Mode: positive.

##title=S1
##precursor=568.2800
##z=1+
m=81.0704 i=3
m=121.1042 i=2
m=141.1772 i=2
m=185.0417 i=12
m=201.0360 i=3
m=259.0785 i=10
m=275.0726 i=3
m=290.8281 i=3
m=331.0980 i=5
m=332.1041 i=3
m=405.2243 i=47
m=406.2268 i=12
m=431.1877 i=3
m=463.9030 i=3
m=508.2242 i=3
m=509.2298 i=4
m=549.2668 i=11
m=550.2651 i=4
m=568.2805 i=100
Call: Ion C27H44NaO11+, likely [M+Na]+ of C27H44O11; structure open. What was isolated is the M+1 isotope of that ion. RT 199 s.

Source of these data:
Source: Euphorbiaceae
Mass spectrometer: Q-Exactive Plus
Preparation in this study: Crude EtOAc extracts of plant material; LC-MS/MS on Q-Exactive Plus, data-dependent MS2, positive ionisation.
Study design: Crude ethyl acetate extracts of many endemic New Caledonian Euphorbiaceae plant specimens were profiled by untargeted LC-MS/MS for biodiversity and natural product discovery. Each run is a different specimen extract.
Setting: New Caledonia
Method: Q-Exactive Plus, ddMS2, positive mode
Material: plant crude extract
Extract: ethyl acetate
Project: New Caledonian Euphorbiaceae part2
